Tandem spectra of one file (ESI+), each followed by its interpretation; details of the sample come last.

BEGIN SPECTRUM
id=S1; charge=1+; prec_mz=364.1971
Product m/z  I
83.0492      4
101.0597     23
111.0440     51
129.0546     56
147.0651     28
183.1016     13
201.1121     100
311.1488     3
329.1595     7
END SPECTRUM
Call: [M+NH4]+ of C16H26O8; a weak lead is 6-[4-(5-carboxypentanoyloxy)butoxy]-6-oxohexanoic acid, O=C(O)CCCCC(=O)OCCCCOC(=O)CCCCC(=O)O or something close to it. Class: Carboxylic acids and derivatives. Estimated probability 0.51. Retention 6.9 min.
Peaks:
  329.1595 C16H25O7+ (H2O + NH3 lost)
  201.1121 C10H17O4+
  183.1016 C10H15O3+
  147.0651 C6H11O4+
  129.0546 C6H9O3+
  111.0440 C6H7O2+
  101.0597 C5H9O2+
  83.0492 C5H7O+
Ranked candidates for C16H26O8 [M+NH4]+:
  6-[4-(5-carboxypentanoyloxy)butoxy]-6-oxohexanoic acid, O=C(O)CCCCC(=O)OCCCCOC(=O)CCCCC(=O)O (41%)
  6-[3-(5-carboxypentanoyloxy)butoxy]-6-oxohexanoic acid, CC(CCOC(=O)CCCCC(=O)O)OC(=O)CCCCC(=O)O (15%)
  something else (44%)

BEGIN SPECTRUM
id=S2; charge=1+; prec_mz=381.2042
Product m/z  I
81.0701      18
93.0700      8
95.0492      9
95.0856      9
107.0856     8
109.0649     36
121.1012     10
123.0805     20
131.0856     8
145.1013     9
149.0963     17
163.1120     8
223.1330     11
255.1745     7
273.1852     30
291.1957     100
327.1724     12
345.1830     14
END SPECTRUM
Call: Tentative composition C22H30NaO4+. Another ion of the same compound would help confirm this. Estimated probability 0.82. Retention 6.9 min.
Peaks:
  291.1957 C18H27O3+ (C4H3NaO lost)
  273.1852 C18H25O2+
  255.1745 C18H23O+
  223.1330 C13H19O3+
  163.1120 C11H15O+
  149.0963 C10H13O+
  145.1013 C11H13+
  131.0856 C10H11+
  123.0805 C8H11O+
  121.1012 C9H13+
  109.0649 C7H9O+
  107.0856 C8H11+
  95.0856 C7H11+
  95.0492 C6H7O+
  93.0700 C7H9+
  81.0701 C6H9+

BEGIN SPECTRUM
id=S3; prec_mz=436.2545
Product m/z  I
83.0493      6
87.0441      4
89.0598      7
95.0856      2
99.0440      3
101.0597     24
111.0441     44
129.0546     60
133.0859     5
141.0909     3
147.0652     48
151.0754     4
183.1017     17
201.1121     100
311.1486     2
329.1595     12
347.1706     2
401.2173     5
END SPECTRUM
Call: [M+NH4]+ of C20H34O9; best candidate, uncertain: (AA-BD)2 linear, O=C(O)CCCCC(=O)OCCCCOC(=O)CCCCC(=O)OCCCCO. Class: Hydroxy acids and derivatives. Estimated probability 0.63. Retention 6.9 min.
Peaks:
  401.2173 C20H33O8+ (H2O + NH3 lost)
  201.1121 C10H17O4+
  183.1017 C10H15O3+
  151.0754 C9H11O2+
  147.0652 C6H11O4+
  129.0546 C6H9O3+
  111.0441 C6H7O2+
  101.0597 C5H9O2+
  89.0598 C4H9O2+
  83.0493 C5H7O+
Ranked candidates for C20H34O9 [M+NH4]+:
  (AA-BD)2 linear, O=C(O)CCCCC(=O)OCCCCOC(=O)CCCCC(=O)OCCCCO (63%)
  something else (37%)

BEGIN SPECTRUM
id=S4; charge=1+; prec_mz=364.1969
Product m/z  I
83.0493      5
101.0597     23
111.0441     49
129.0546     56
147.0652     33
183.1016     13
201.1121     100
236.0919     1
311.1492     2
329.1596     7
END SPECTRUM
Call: [M+NH4]+ of C16H26O8; a weak lead is 6-[4-(5-carboxypentanoyloxy)butoxy]-6-oxohexanoic acid, O=C(O)CCCCC(=O)OCCCCOC(=O)CCCCC(=O)O or something close to it. Class: Carboxylic acids and derivatives. Estimated probability 0.51. Retention 7.0 min.
Peaks:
  329.1596 C16H25O7+ (H2O + NH3 lost)
  201.1121 C10H17O4+
  183.1016 C10H15O3+
  147.0652 C6H11O4+
  129.0546 C6H9O3+
  111.0441 C6H7O2+
  101.0597 C5H9O2+
  83.0493 C5H7O+
Ranked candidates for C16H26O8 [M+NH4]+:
  6-[4-(5-carboxypentanoyloxy)butoxy]-6-oxohexanoic acid, O=C(O)CCCCC(=O)OCCCCOC(=O)CCCCC(=O)O (41%)
  6-[3-(5-carboxypentanoyloxy)butoxy]-6-oxohexanoic acid, CC(CCOC(=O)CCCCC(=O)O)OC(=O)CCCCC(=O)O (15%)
  something else (44%)

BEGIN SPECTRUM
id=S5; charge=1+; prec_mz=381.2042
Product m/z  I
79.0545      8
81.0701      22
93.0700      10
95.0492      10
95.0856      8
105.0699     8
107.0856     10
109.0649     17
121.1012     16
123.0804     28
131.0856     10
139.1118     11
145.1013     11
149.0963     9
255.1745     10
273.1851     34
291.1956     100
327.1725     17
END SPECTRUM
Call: Tentative composition C22H30NaO4+. Another ion of the same compound would help confirm this. Estimated probability 0.88. Retention 7.0 min.
Peaks:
  291.1956 C18H27O3+ (C4H3NaO lost)
  273.1851 C18H25O2+
  255.1745 C18H23O+
  149.0963 C10H13O+
  145.1013 C11H13+
  139.1118 C9H15O+
  131.0856 C10H11+
  123.0804 C8H11O+
  121.1012 C9H13+
  109.0649 C7H9O+
  107.0856 C8H11+
  105.0699 C8H9+
  95.0856 C7H11+
  95.0492 C6H7O+
  93.0700 C7H9+
  81.0701 C6H9+
  79.0545 C6H7+

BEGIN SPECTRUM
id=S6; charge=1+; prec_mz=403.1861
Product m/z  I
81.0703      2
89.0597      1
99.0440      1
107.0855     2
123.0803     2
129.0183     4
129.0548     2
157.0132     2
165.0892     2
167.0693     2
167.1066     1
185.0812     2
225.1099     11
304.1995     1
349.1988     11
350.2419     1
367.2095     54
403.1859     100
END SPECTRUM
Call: Precursor loses HCl to 367.2095. Small ions: 129.0183 C5H5O4+. Retention 7.1 min.

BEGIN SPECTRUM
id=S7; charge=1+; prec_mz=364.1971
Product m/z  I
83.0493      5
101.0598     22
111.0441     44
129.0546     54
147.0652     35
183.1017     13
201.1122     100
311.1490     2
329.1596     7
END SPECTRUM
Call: [M+NH4]+ of C16H26O8; a weak lead is 6-[4-(5-carboxypentanoyloxy)butoxy]-6-oxohexanoic acid, O=C(O)CCCCC(=O)OCCCCOC(=O)CCCCC(=O)O or something close to it. Class: Carboxylic acids and derivatives. Estimated probability 0.51. Retention 7.1 min.
Peaks:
  329.1596 C16H25O7+ (H2O + NH3 lost)
  201.1122 C10H17O4+
  183.1017 C10H15O3+
  147.0652 C6H11O4+
  129.0546 C6H9O3+
  111.0441 C6H7O2+
  101.0598 C5H9O2+
  83.0493 C5H7O+
Ranked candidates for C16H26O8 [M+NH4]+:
  6-[4-(5-carboxypentanoyloxy)butoxy]-6-oxohexanoic acid, O=C(O)CCCCC(=O)OCCCCOC(=O)CCCCC(=O)O (41%)
  6-[3-(5-carboxypentanoyloxy)butoxy]-6-oxohexanoic acid, CC(CCOC(=O)CCCCC(=O)O)OC(=O)CCCCC(=O)O (15%)
  something else (44%)

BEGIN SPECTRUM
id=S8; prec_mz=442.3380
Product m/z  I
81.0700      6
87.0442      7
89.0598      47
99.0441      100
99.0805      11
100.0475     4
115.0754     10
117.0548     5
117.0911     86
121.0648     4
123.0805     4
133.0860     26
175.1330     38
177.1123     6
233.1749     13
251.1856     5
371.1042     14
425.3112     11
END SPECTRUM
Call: [M+NH4]+ of C21H44O8; a weak lead is PPG (7), CC(O)COC(C)COC(C)COC(C)COC(C)COC(C)COC(C)CO or something close to it. Estimated probability 0.55. Retention 7.1 min.
Peaks:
  425.3112 C21H45O8+ (NH3 lost)
  251.1856 C12H27O5+
  233.1749 C12H25O4+
  177.1123 C8H17O4+
  175.1330 C9H19O3+
  117.0911 C6H13O2+
  117.0548 C5H9O3+
  115.0754 C6H11O2+
  99.0805 C6H11O+
  99.0441 C5H7O2+
  89.0598 C4H9O2+
  87.0442 C4H7O2+
  81.0700 C6H9+

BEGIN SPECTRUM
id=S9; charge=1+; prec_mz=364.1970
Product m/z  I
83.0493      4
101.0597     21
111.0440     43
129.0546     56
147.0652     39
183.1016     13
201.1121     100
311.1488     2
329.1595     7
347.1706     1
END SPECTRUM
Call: [M+NH4]+ of C16H26O8; a weak lead is 6-[4-(5-carboxypentanoyloxy)butoxy]-6-oxohexanoic acid, O=C(O)CCCCC(=O)OCCCCOC(=O)CCCCC(=O)O or something close to it. Class: Carboxylic acids and derivatives. Estimated probability 0.51. Retention 7.2 min.
Peaks:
  329.1595 C16H25O7+ (H2O + NH3 lost)
  201.1121 C10H17O4+
  183.1016 C10H15O3+
  147.0652 C6H11O4+
  129.0546 C6H9O3+
  111.0440 C6H7O2+
  101.0597 C5H9O2+
  83.0493 C5H7O+
Ranked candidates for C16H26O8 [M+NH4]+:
  6-[4-(5-carboxypentanoyloxy)butoxy]-6-oxohexanoic acid, O=C(O)CCCCC(=O)OCCCCOC(=O)CCCCC(=O)O (41%)
  6-[3-(5-carboxypentanoyloxy)butoxy]-6-oxohexanoic acid, CC(CCOC(=O)CCCCC(=O)O)OC(=O)CCCCC(=O)O (15%)
  something else (44%)

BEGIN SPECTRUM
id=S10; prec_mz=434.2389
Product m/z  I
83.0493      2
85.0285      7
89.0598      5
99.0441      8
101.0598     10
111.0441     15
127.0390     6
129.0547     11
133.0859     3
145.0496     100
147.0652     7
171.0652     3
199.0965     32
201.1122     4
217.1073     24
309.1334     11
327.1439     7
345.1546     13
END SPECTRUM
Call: Ion C20H36NO9+, likely [M+NH4]+ of C20H32O9; structure open. Estimated probability 0.87. Retention 7.2 min.
Peaks:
  345.1546 C16H25O8+ (C4H11NO lost)
  217.1073 C10H17O5+
  199.0965 C10H15O4+
  147.0652 C6H11O4+
  145.0496 C6H9O4+
  129.0547 C6H9O3+
  127.0390 C6H7O3+
  111.0441 C6H7O2+
  101.0598 C5H9O2+
  99.0441 C5H7O2+
  89.0598 C4H9O2+
  85.0285 C4H5O2+

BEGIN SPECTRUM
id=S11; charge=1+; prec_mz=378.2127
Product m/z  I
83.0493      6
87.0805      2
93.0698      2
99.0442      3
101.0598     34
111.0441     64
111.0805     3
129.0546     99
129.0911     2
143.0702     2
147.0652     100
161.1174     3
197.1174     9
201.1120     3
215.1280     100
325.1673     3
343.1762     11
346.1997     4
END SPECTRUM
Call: Ion C17H32NO8+, likely [M+NH4]+ of C17H28O8; structure open. Class: Carboxylic acids and derivatives. Estimated probability 0.96. Retention 7.3 min.
Peaks:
  343.1762 C17H27O7+ (H2O + NH3 lost)
  215.1280 C11H19O4+
  197.1174 C11H17O3+
  147.0652 C6H11O4+
  129.0546 C6H9O3+
  111.0441 C6H7O2+
  101.0598 C5H9O2+
  83.0493 C5H7O+
Ranked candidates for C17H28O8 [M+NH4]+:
  CC(C)(COC(=O)CCCCC(=O)O)COC(=O)CCCCC(=O)O (30%)
  6-[5-(5-carboxypentanoyloxy)pentoxy]-6-oxohexanoic acid, O=C(O)CCCCC(=O)OCCCCCOC(=O)CCCCC(=O)O (10%)
  6-[3-(5-carboxypentanoyloxy)pentoxy]-6-oxohexanoic acid, CCC(CCOC(=O)CCCCC(=O)O)OC(=O)CCCCC(=O)O (7%)
  6-[4-(5-carboxypentanoyloxy)pentoxy]-6-oxohexanoic acid, CC(CCCOC(=O)CCCCC(=O)O)OC(=O)CCCCC(=O)O (4%)
  something else (49%)

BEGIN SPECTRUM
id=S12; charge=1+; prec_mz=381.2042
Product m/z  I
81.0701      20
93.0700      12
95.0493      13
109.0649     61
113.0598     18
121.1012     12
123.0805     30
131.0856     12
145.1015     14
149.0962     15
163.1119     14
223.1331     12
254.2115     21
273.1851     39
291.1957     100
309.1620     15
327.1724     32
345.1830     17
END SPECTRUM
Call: Precursor loses 2 H2O to 345.1830, 3 H2O to 327.1724. Small ions: 163.1119 C11H15O+, 149.0962 C10H13O+, 145.1015 C11H13+, 131.0856 C10H11+, 123.0805 C8H11O+, 121.1012 C9H13+, 113.0598 C6H9O2+, 109.0649 C7H9O+, 95.0493 C6H7O+, 93.0700 C7H9+, 81.0701 C6H9+. Formula candidates: C22H30NaO4+ (score 0.10, explains 95%). Retention 7.3 min.

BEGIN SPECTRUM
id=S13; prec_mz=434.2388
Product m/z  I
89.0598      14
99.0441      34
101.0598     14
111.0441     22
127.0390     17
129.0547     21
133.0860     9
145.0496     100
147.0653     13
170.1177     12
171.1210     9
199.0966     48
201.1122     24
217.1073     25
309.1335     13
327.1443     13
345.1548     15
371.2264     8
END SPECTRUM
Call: Ion C20H36NO9+, likely [M+NH4]+ of C20H32O9; structure open. Estimated probability 0.86. Retention 7.3 min.
Peaks:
  345.1548 C16H25O8+ (C4H11NO lost)
  217.1073 C10H17O5+
  201.1122 C10H17O4+
  199.0966 C10H15O4+
  170.1177 C9H16NO2+
  147.0653 C6H11O4+
  145.0496 C6H9O4+
  129.0547 C6H9O3+
  127.0390 C6H7O3+
  111.0441 C6H7O2+
  101.0598 C5H9O2+
  99.0441 C5H7O2+
  89.0598 C4H9O2+

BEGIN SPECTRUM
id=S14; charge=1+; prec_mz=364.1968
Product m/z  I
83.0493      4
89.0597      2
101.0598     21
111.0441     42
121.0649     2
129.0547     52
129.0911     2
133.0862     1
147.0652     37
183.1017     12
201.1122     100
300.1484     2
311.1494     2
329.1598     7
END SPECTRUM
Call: [M+NH4]+ of C16H26O8; a weak lead is 6-[4-(5-carboxypentanoyloxy)butoxy]-6-oxohexanoic acid, O=C(O)CCCCC(=O)OCCCCOC(=O)CCCCC(=O)O or something close to it. Class: Carboxylic acids and derivatives. Estimated probability 0.51. Retention 7.4 min.
Peaks:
  329.1598 C16H25O7+ (H2O + NH3 lost)
  201.1122 C10H17O4+
  183.1017 C10H15O3+
  147.0652 C6H11O4+
  129.0547 C6H9O3+
  111.0441 C6H7O2+
  101.0598 C5H9O2+
  83.0493 C5H7O+
Ranked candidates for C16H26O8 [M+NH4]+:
  6-[4-(5-carboxypentanoyloxy)butoxy]-6-oxohexanoic acid, O=C(O)CCCCC(=O)OCCCCOC(=O)CCCCC(=O)O (41%)
  6-[3-(5-carboxypentanoyloxy)butoxy]-6-oxohexanoic acid, CC(CCOC(=O)CCCCC(=O)O)OC(=O)CCCCC(=O)O (15%)
  something else (44%)

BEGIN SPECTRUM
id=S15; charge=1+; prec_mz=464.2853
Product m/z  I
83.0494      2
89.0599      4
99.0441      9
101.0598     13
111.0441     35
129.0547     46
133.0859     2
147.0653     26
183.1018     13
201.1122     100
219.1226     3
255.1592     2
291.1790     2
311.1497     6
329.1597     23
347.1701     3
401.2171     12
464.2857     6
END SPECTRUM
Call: Ion C22H42NO9+, likely [M+NH4]+ of C22H38O9; structure open. Estimated probability 0.83. Retention 7.4 min.
Peaks:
  464.2857 C22H42NO9+ precursor
  401.2171 C20H33O8+ (C2H9NO lost)
  201.1122 C10H17O4+
  183.1018 C10H15O3+
  147.0653 C6H11O4+
  129.0547 C6H9O3+
  111.0441 C6H7O2+
  101.0598 C5H9O2+
  99.0441 C5H7O2+

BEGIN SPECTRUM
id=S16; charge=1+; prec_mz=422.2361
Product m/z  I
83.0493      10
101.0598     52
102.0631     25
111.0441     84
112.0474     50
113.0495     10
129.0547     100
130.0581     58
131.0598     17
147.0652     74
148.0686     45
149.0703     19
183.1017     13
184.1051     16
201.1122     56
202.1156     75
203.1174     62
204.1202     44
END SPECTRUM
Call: Small ions: 147.0652 C6H11O4+, 129.0547 C6H9O3+, 111.0441 C6H7O2+, 101.0598 C5H9O2+, 83.0493 C5H7O+. Retention 7.5 min.

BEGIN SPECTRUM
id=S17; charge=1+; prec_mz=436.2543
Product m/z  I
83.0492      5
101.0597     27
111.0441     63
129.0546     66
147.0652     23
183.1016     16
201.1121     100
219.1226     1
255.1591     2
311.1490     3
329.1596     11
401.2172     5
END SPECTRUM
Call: [M+NH4]+ of C20H34O9; best candidate, uncertain: (AA-BD)2 linear, O=C(O)CCCCC(=O)OCCCCOC(=O)CCCCC(=O)OCCCCO. Class: Hydroxy acids and derivatives. Estimated probability 0.63. Retention 7.5 min.
Peaks:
  401.2172 C20H33O8+ (H2O + NH3 lost)
  201.1121 C10H17O4+
  183.1016 C10H15O3+
  147.0652 C6H11O4+
  129.0546 C6H9O3+
  111.0441 C6H7O2+
  101.0597 C5H9O2+
  83.0492 C5H7O+
Ranked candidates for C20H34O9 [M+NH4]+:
  (AA-BD)2 linear, O=C(O)CCCCC(=O)OCCCCOC(=O)CCCCC(=O)OCCCCO (63%)
  something else (37%)

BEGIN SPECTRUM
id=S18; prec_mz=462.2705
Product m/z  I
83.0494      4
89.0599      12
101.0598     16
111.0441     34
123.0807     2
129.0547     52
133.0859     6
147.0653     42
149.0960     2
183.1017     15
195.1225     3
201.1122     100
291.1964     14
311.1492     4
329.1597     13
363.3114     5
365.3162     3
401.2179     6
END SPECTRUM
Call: Ion C22H40NO9+, likely [M+NH4]+ of C22H36O9; structure open. Estimated probability 0.84. Retention 7.5 min.
Peaks:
  401.2179 C20H33O8+ (C2H7NO lost)
  329.1597 C16H25O7+
  201.1122 C10H17O4+
  183.1017 C10H15O3+
  147.0653 C6H11O4+
  129.0547 C6H9O3+
  111.0441 C6H7O2+
  101.0598 C5H9O2+
  89.0599 C4H9O2+

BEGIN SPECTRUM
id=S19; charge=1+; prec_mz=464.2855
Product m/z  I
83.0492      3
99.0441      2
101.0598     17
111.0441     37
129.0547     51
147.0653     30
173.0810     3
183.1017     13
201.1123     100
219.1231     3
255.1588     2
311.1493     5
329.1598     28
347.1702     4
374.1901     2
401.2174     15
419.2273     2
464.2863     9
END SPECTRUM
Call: Ion C22H42NO9+, likely [M+NH4]+ of C22H38O9; structure open. Estimated probability 0.83. Retention 7.5 min.
Peaks:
  464.2863 C22H42NO9+ precursor
  401.2174 C20H33O8+ (C2H9NO lost)
  347.1702 C16H27O8+
  201.1123 C10H17O4+
  183.1017 C10H15O3+
  147.0653 C6H11O4+
  129.0547 C6H9O3+
  111.0441 C6H7O2+
  101.0598 C5H9O2+

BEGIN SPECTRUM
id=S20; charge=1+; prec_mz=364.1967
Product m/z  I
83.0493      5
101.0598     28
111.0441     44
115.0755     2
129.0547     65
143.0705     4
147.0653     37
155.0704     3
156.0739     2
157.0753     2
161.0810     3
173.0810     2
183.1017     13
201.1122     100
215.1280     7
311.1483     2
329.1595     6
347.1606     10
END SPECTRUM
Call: [M+NH4]+ of C16H26O8; a weak lead is 6-[4-(5-carboxypentanoyloxy)butoxy]-6-oxohexanoic acid, O=C(O)CCCCC(=O)OCCCCOC(=O)CCCCC(=O)O or something close to it. Class: Carboxylic acids and derivatives. Estimated probability 0.51. Retention 7.6 min.
Peaks:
  329.1595 C16H25O7+ (H2O + NH3 lost)
  215.1280 C11H19O4+
  201.1122 C10H17O4+
  183.1017 C10H15O3+
  147.0653 C6H11O4+
  129.0547 C6H9O3+
  111.0441 C6H7O2+
  101.0598 C5H9O2+
  83.0493 C5H7O+
Ranked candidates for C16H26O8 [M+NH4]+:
  6-[4-(5-carboxypentanoyloxy)butoxy]-6-oxohexanoic acid, O=C(O)CCCCC(=O)OCCCCOC(=O)CCCCC(=O)O (41%)
  6-[3-(5-carboxypentanoyloxy)butoxy]-6-oxohexanoic acid, CC(CCOC(=O)CCCCC(=O)O)OC(=O)CCCCC(=O)O (15%)
  something else (44%)

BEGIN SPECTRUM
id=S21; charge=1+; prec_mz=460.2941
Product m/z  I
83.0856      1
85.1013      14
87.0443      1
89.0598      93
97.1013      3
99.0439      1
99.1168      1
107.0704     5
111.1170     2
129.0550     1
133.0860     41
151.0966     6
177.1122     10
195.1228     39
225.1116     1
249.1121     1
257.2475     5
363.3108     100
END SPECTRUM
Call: [M+NH4]+ of C20H42O8S; probably CCCCCCCCCCCCOCCOCCOCCOCCOS(=O)(=O)O or a near isomer. Class: Organic sulfuric acids and derivatives. Estimated probability 0.75. Retention 7.6 min.
Peaks:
  363.3108 C20H43O5+ (H3NO3S lost)
  257.2475 C16H33O2+
  195.1228 C8H19O5+
  177.1122 C8H17O4+
  151.0966 C6H15O4+
  107.0704 C4H11O3+
  89.0598 C4H9O2+
  85.1013 C6H13+
Ranked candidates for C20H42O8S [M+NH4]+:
  CCCCCCCCCCCCOCCOCCOCCOCCOS(=O)(=O)O (75%)
  something else (25%)

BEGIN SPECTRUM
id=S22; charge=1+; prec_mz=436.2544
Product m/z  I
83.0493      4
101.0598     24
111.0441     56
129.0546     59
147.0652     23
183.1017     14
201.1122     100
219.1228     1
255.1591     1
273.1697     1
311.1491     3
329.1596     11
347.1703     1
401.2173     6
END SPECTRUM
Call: [M+NH4]+ of C20H34O9; best candidate, uncertain: (AA-BD)2 linear, O=C(O)CCCCC(=O)OCCCCOC(=O)CCCCC(=O)OCCCCO. Class: Hydroxy acids and derivatives. Estimated probability 0.63. Retention 7.6 min.
Peaks:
  401.2173 C20H33O8+ (H2O + NH3 lost)
  201.1122 C10H17O4+
  183.1017 C10H15O3+
  147.0652 C6H11O4+
  129.0546 C6H9O3+
  111.0441 C6H7O2+
  101.0598 C5H9O2+
  83.0493 C5H7O+
Ranked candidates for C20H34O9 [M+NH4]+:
  (AA-BD)2 linear, O=C(O)CCCCC(=O)OCCCCOC(=O)CCCCC(=O)OCCCCO (63%)
  something else (37%)

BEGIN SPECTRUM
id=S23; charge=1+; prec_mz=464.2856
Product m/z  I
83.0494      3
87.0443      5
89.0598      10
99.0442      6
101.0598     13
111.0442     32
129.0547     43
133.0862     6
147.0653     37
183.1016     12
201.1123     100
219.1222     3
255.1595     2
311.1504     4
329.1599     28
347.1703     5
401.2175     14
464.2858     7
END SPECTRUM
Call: Ion C22H42NO9+, likely [M+NH4]+ of C22H38O9; structure open. Estimated probability 0.83. Retention 7.6 min.
Peaks:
  464.2858 C22H42NO9+ precursor
  401.2175 C20H33O8+ (C2H9NO lost)
  347.1703 C16H27O8+
  201.1123 C10H17O4+
  183.1016 C10H15O3+
  147.0653 C6H11O4+
  129.0547 C6H9O3+
  111.0442 C6H7O2+
  101.0598 C5H9O2+
  99.0442 C5H7O2+
  89.0598 C4H9O2+
  87.0443 C4H7O2+

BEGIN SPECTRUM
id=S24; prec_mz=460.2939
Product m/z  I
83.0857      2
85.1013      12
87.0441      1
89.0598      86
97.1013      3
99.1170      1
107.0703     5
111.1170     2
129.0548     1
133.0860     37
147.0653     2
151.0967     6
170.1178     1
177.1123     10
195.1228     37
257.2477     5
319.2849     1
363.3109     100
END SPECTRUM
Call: [M+NH4]+ of C20H42O8S; probably CCCCCCCCCCCCOCCOCCOCCOCCOS(=O)(=O)O or a near isomer. Class: Organic sulfuric acids and derivatives. Estimated probability 0.75. Retention 7.7 min.
Peaks:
  363.3109 C20H43O5+ (H3NO3S lost)
  257.2477 C16H33O2+
  195.1228 C8H19O5+
  177.1123 C8H17O4+
  151.0967 C6H15O4+
  107.0703 C4H11O3+
  89.0598 C4H9O2+
  85.1013 C6H13+
Ranked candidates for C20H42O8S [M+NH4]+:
  CCCCCCCCCCCCOCCOCCOCCOCCOS(=O)(=O)O (75%)
  something else (25%)

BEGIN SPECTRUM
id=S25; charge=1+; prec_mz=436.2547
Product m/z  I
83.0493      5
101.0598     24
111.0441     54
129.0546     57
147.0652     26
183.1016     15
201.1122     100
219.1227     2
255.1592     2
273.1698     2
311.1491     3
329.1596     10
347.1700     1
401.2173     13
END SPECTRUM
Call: [M+NH4]+ of C20H34O9; best candidate, uncertain: (AA-BD)2 linear, O=C(O)CCCCC(=O)OCCCCOC(=O)CCCCC(=O)OCCCCO. Class: Hydroxy acids and derivatives. Estimated probability 0.63. Retention 7.7 min.
Peaks:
  401.2173 C20H33O8+ (H2O + NH3 lost)
  201.1122 C10H17O4+
  183.1016 C10H15O3+
  147.0652 C6H11O4+
  129.0546 C6H9O3+
  111.0441 C6H7O2+
  101.0598 C5H9O2+
  83.0493 C5H7O+
Ranked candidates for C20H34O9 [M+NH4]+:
  (AA-BD)2 linear, O=C(O)CCCCC(=O)OCCCCOC(=O)CCCCC(=O)OCCCCO (63%)
  something else (37%)

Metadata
Source given for the study: environmental samples
Mass spectrometer: Q Exactive
Study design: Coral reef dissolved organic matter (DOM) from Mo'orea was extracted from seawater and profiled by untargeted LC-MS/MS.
Setting: coral reef, Mo'orea
Material: seawater DOM (PPL extract)
Method: Q Exactive LC-MS/MS, PPL extract
Data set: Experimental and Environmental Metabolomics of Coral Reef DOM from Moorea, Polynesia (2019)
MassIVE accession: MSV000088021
